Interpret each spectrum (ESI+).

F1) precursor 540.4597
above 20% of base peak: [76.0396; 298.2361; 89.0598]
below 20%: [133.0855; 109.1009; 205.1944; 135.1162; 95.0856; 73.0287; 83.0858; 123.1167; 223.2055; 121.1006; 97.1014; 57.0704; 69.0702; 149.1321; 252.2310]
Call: [M+H]+ of C32H61NO5; a weak lead is CC(C)CCCCCCCCCCCC(=O)OC(CCCCCCCCCC(C)C)CC(=O)NCC(=O)O or something close to it. Class: Carboxylic acids and derivatives. Retention time: 1416 s.
Structure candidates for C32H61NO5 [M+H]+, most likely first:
- CC(C)CCCCCCCCCCCC(=O)OC(CCCCCCCCCC(C)C)CC(=O)NCC(=O)O: 0.36
- 2-(8-pentadecanoyloxypentadecanoylamino)acetic acid, CCCCCCCCCCCCCCC(=O)OC(CCCCCCC)CCCCCCC(=O)NCC(=O)O: 0.06
- CC(C)CCCCCCCCCCC(=O)OC(CCCCCCCCCCC(C)C)CC(=O)NCC(=O)O: 0.04
- something else: 0.54
Peaks:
- 57.0704 = C4H9+
- 69.0702 = C5H9+
- 73.0287 = C3H5O2+
- 76.0396 = C2H6NO2+
- 83.0858 = C6H11+
- 95.0856 = C7H11+
- 97.1014 = C7H13+
- 109.1009 = C8H13+
- 121.1006 = C9H13+
- 123.1167 = C9H15+
- 135.1162 = C10H15+
- 149.1321 = C11H17+
- 205.1944 = C15H25+
- 223.2055 = C15H27O+
- 252.2310 = C16H30NO+
- 298.2361 = C17H32NO3+

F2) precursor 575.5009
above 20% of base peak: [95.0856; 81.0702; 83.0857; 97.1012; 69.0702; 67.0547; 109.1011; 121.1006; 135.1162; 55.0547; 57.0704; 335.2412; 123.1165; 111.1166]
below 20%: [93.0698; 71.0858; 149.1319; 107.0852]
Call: Ion C37H67O4+, likely [M+H-H2O]+ of C37H68O5; structure open. Retention time: 1406 s.
Peaks:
- 55.0547 = C4H7+
- 57.0704 = C4H9+
- 67.0547 = C5H7+
- 69.0702 = C5H9+
- 71.0858 = C5H11+
- 81.0702 = C6H9+
- 83.0857 = C6H11+
- 93.0698 = C7H9+
- 95.0856 = C7H11+
- 97.1012 = C7H13+
- 107.0852 = C8H11+
- 109.1011 = C8H13+
- 111.1166 = C8H15+
- 121.1006 = C9H13+
- 123.1165 = C9H15+
- 135.1162 = C10H15+
- 149.1319 = C11H17+

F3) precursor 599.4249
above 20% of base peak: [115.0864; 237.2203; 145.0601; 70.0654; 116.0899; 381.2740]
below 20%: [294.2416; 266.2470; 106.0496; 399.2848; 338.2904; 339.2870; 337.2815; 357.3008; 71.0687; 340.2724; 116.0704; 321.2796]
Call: By mass alone: 145.0601 C5H9N2O3+, 116.0704 C5H10NO2+, 115.0864 C5H11N2O+, 106.0496 C3H8NO3+, 70.0654 C4H8N+. Possible markers: 70.0654 (proline immonium). No confident formula. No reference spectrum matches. Retention time: 1398 s.

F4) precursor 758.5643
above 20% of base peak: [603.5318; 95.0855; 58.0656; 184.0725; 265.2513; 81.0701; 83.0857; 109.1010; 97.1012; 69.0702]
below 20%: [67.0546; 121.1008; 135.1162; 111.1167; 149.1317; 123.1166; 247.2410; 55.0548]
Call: Ion C42H81NO8P+, likely [M+H]+ of C42H80NO8P; structure open. Class: Glycerophospholipids. Retention time: 1407 s.
Structure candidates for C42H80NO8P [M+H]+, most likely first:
- CCCCCCCCC=CCCCCCCCC(=O)OCC(COP(=O)(O)OCCNC)OC(=O)CCCCCCCC=CCCCCCCCC: 0.30
- CCCCCCCCC=CCCCCCCCC(=O)OCC(COP(=O)(O)OCCCN)OC(=O)CCCCCCCC=CCCCCCCCC: 0.03
- something else: 0.67
Peaks:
- 55.0548 = C4H7+
- 58.0656 = C3H8N+
- 67.0546 = C5H7+
- 69.0702 = C5H9+
- 81.0701 = C6H9+
- 83.0857 = C6H11+
- 95.0855 = C7H11+
- 97.1012 = C7H13+
- 109.1010 = C8H13+
- 111.1167 = C8H15+
- 121.1008 = C9H13+
- 123.1166 = C9H15+
- 135.1162 = C10H15+
- 149.1317 = C11H17+
- 184.0725 = C5H15NO4P+
- 247.2410 = C18H31+
- 265.2513 = C18H33O+
- 603.5318 = C39H71O4+ (C3H10NO4P lost)

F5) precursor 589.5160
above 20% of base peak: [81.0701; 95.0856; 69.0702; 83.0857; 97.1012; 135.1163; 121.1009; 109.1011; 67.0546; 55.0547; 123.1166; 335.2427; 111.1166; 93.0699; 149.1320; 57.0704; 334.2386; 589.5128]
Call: Ion C38H69O4+, likely [M+H-H2O]+ of C38H70O5; structure open. Class: Glycerolipids. Retention time: 1403 s.
Peaks:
- 55.0547 = C4H7+
- 57.0704 = C4H9+
- 67.0546 = C5H7+
- 69.0702 = C5H9+
- 81.0701 = C6H9+
- 83.0857 = C6H11+
- 93.0699 = C7H9+
- 95.0856 = C7H11+
- 97.1012 = C7H13+
- 109.1011 = C8H13+
- 111.1166 = C8H15+
- 121.1009 = C9H13+
- 123.1166 = C9H15+
- 135.1163 = C10H15+
- 149.1320 = C11H17+
- 589.5128 = precursor

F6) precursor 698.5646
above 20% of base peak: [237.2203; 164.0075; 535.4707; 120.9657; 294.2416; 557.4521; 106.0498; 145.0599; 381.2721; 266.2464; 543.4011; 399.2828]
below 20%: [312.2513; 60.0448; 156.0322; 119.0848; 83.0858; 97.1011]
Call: [M+NH4]+ of C39H72N2O7; a weak lead is CCCCCCCCC=CCCCC(CCCCCCCC(=O)NCC(=O)NC(CO)C(=O)O)OC(=O)CCCCCCCCCCC or something close to it. Class: Carboxylic acids and derivatives. A better scan would help confirm this. Retention time: 1413 s.
Peaks:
- 60.0448 = C2H6NO+
- 83.0858 = C6H11+
- 97.1011 = C7H13+
- 106.0498 = C3H8NO3+
- 119.0848 = C9H11+
- 145.0599 = C5H9N2O3+
- 237.2203 = C16H29O+
- 266.2464 = C17H32NO+
- 294.2416 = C18H32NO2+
- 312.2513 = C18H34NO3+
- 399.2828 = C21H39N2O5+
- 535.4707 = C34H63O4+ (C5H13N3O3 lost)
- 543.4011 = C29H55N2O7+ (C10H21N lost)
- 557.4521 = C31H61N2O6+ (C8H15NO lost)

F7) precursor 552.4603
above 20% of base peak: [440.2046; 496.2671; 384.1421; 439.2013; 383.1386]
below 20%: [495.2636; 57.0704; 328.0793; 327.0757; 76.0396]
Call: The ion is C33H62NO5+. A better scan would help confirm this. Much of the strong signal is not assigned to this ion. Retention time: 1411 s.

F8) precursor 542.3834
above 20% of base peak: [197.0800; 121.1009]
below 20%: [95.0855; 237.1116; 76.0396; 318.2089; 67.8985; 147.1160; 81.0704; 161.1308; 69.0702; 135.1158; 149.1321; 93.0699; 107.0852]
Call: Ion C33H52NO5+, likely [M+NH4]+ of C33H48O5; structure open. Retention time: 1415 s.
Peaks:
- 69.0702 = C5H9+
- 81.0704 = C6H9+
- 93.0699 = C7H9+
- 95.0855 = C7H11+
- 107.0852 = C8H11+
- 121.1009 = C9H13+
- 135.1158 = C10H15+
- 147.1160 = C11H15+
- 149.1321 = C11H17+
- 197.0800 = C10H13O4+
- 237.1116 = C13H17O4+

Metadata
Organism or sample type: Pseudoalteromonas denitrificans
Acquired on: Q Exactive Plus
Preparation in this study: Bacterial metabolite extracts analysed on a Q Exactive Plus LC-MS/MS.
Run details: material: bacterial metabolite extract; setting: Wadden Sea isolate
Dataset: microbeMASST submission MPI Bremen
